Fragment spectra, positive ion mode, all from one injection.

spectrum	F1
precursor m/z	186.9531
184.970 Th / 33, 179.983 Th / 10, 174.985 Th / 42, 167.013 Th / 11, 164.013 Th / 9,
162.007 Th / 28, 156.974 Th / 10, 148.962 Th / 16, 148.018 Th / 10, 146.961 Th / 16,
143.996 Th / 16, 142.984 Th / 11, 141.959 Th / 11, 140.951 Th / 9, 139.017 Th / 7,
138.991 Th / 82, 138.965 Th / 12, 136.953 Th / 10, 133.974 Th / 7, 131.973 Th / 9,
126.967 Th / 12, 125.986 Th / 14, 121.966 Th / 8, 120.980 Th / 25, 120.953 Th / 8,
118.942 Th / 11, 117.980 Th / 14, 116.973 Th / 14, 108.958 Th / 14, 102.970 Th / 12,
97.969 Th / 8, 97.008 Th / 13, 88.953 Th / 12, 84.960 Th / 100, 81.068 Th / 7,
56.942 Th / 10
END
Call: Reads as calcium adduct ion (CaC8H3OS+). RT = 0.1 min

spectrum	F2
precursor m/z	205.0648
205.068 Th / 100 "C6H14NaO6+ (precursor)", 166.086 Th / 1, 165.075 Th / 1 "C6H13O5+ loss of HNaO", 164.920 Th / 1, 147.064 Th / 1,
145.107 Th / 1, 145.050 Th / 1 "C6H9O4+ loss of H5NaO2", 144.102 Th / 1, 132.101 Th / 1, 129.054 Th / 1 "C6H9O3+ loss of H5NaO3",
127.039 Th / 1, 123.080 Th / 1, 120.081 Th / 1, 105.070 Th / 1, 87.044 Th / 1,
86.031 Th / 1, 85.028 Th / 25 "C4H5O2+", 80.947 Th / 1, 69.033 Th / 1, 60.081 Th / 3,
57.033 Th / 3 "C3H5O+", 55.018 Th / 3 "C3H3O+"
END
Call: Tentatively Mannitol, OCC(O)C(O)C(O)C(O)CO or a related isomer (C6H14O6, [M+Na]+). This ion alone may not settle the call. RT = 0.9 min

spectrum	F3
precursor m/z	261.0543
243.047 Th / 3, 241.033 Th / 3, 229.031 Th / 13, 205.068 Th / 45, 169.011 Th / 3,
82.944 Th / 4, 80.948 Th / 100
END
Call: Tentative composition C8H14NaO8+. This scan alone may not settle the call. Some main peaks are unassigned, so the spectrum may be mixed. RT = 1.0 min

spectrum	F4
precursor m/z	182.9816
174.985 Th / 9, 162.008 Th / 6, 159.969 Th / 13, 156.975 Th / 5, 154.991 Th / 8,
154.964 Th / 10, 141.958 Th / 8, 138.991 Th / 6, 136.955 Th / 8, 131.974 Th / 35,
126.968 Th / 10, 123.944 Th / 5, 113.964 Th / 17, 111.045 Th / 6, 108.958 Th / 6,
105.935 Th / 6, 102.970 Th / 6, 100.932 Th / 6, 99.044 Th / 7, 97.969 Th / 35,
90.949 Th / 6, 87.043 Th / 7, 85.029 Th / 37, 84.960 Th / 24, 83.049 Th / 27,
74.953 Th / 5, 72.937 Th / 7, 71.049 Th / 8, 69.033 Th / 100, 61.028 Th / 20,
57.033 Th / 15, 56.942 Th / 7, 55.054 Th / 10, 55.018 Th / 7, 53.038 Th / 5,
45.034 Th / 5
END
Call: Reads as inorganic or metal-containing ion. RT = 2.3 min

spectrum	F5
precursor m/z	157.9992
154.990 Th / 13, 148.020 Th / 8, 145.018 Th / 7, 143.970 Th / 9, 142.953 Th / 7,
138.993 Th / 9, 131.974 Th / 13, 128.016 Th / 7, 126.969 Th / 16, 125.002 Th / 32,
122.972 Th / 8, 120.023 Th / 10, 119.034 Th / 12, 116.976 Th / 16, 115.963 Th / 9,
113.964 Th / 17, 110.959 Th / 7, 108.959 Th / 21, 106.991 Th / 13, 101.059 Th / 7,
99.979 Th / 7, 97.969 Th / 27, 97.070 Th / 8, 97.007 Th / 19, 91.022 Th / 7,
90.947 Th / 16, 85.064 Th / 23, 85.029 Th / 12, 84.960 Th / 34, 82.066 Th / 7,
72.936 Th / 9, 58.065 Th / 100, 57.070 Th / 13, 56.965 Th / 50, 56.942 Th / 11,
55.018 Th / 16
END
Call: Reads as calcium adduct ion (CaC4H5N3Na+). RT = 2.7 min

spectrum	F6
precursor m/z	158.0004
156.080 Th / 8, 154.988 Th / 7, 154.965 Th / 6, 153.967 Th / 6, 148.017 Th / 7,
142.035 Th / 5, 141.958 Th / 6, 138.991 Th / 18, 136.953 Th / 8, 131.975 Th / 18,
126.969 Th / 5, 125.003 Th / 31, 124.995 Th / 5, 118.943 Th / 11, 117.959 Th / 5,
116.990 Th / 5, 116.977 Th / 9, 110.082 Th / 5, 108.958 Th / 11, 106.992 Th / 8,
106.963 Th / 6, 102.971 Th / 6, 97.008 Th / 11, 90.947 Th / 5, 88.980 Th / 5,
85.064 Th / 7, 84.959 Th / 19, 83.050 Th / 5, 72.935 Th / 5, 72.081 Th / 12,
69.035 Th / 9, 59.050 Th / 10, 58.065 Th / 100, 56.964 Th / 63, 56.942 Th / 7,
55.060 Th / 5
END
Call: Reads as calcium adduct ion (CaC4H5N3Na+). RT = 3.3 min

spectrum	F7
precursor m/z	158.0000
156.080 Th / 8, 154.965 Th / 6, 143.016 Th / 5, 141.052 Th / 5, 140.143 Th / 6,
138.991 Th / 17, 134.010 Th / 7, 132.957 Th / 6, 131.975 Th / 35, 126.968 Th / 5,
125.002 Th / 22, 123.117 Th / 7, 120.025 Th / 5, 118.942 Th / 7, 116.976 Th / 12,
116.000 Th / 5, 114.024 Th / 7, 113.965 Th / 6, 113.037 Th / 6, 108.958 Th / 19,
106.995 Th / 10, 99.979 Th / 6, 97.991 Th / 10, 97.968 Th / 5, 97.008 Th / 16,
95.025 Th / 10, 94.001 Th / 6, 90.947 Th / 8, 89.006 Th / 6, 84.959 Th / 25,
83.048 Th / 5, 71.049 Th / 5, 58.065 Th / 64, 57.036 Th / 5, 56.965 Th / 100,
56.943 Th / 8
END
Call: Reads as calcium adduct ion (CaC6H7ONa+). RT = 3.7 min

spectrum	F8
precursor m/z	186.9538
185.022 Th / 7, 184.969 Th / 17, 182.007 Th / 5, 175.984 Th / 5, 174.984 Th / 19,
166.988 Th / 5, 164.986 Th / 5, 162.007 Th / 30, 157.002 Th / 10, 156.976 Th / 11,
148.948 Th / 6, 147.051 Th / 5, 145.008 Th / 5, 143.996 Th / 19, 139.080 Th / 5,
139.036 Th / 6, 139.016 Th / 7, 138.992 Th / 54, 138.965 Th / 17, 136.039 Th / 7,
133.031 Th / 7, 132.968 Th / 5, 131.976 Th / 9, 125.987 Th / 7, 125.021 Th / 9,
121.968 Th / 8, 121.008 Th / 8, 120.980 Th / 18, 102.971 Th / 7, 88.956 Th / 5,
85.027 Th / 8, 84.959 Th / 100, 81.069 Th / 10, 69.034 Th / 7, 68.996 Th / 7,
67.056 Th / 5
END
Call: Reads as calcium adduct ion (CaC8H3OS+). RT = 4.0 min

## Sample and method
Organism or sample type: Taonia atomaria
Mass spectrometer: LCMS q-TOF
Preparation in this study: Thallus parts dipped 5 s in MeOH, dried under N2, redissolved in MeOH; UHPLC Kinetex Phenyl-Hexyl column, Bruker QToF Impact II, positive ESI.
Extract: methanol surface dip (5 s)
Material: thallus surface
Title: Taonia atomaria intrathallE project LCMS pos
